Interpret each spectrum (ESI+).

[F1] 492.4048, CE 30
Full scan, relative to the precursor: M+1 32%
85.101 11 C6H13+
102.128 100 C6H16N+
219.026 2
Assignment: Tentative composition C30H54NO4+. Estimated probability 0.69. RT = 8.9 min

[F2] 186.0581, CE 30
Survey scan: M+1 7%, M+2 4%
93.057 1 C6H7N+•
106.065 6 C7H8N+
168.048 3 C8H10NOS+
186.058 100 precursor
Assignment: Tentative composition C8H12NO2S+. The call may need more than this one scan. Estimated probability 0.81. RT = 8.9 min

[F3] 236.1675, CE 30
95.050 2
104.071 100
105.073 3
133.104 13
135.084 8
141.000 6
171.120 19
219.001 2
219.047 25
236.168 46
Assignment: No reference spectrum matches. Ranked ion formulas (unconfirmed): C11H26NO2S+ (63% of fragment height). Top candidate: [M+H]+ of C11H25NO2S. If C11H26NO2S+: fragments: 171.120 C10H19S+, 135.084 C6H15OS+, 133.104 C7H17S+, 104.071 C4H10NO2+. RT = 8.9 min

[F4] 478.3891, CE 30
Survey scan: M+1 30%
71.086 2
88.112 100 C5H14N+
Assignment: Tentative composition C29H52NO4+. Estimated probability 0.81. RT = 8.9 min

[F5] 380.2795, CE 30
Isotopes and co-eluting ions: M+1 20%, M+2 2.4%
85.101 13 C6H13+
102.128 100 C6H16N+
214.767 2
Assignment: Tentative composition C22H38NO4+. Estimated probability 0.65. RT = 8.8 min

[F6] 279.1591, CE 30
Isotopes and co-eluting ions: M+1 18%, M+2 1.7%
149.023 100 C8H5O3+
Assignment: Tentatively Dibutyl phthalate, CCCCOC(=O)c1ccccc1C(=O)OCCCC or a related isomer (C16H22O4, [M+H]+). Class: Benzene and substituted derivatives. Estimated probability 0.57. RT = 8.9 min.
Ranked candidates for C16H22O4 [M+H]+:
Dibutyl phthalate, CCCCOC(=O)c1ccccc1C(=O)OCCCC, p=0.44
Diisobutyl phthalate, CC(C)COC(=O)c1ccccc1C(=O)OCC(C)C, p=0.06
Octyl hydrogen phthalate, CCCCCCCCOC(=O)c1ccccc1C(=O)O, p=0.05
other, p=0.45

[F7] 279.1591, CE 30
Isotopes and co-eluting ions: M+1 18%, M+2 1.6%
149.023 100 C8H5O3+
Assignment: Tentatively Dibutyl phthalate, CCCCOC(=O)c1ccccc1C(=O)OCCCC or a related isomer (C16H22O4, [M+H]+). Class: Benzene and substituted derivatives. Estimated probability 0.57. RT = 8.9 min.
Ranked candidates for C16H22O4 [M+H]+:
Dibutyl phthalate, CCCCOC(=O)c1ccccc1C(=O)OCCCC, p=0.44
Diisobutyl phthalate, CC(C)COC(=O)c1ccccc1C(=O)OCC(C)C, p=0.06
Octyl hydrogen phthalate, CCCCCCCCOC(=O)c1ccccc1C(=O)O, p=0.05
other, p=0.45

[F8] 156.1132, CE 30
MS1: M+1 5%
84.081 14 C5H10N+
111.092 100 C6H11N2+
112.076 5 C6H10NO+
156.113 16 precursor
Assignment: C7H14N3O+; most likely C7H13N3O as [M+H]+. No structure assigned. Estimated probability 0.71. RT = 8.9 min

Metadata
Organism: Homo sapiens
Acquired on: Thermo Q Exactive HF hybrid Orbitrap
Sample: treatment: fatty acid supplementation; genotype: HADHA knockout; time: 6 days; material: iPSC-derived cardiomyocytes; mass range: lowmz; method: reversed phase C18, positive mode
Study: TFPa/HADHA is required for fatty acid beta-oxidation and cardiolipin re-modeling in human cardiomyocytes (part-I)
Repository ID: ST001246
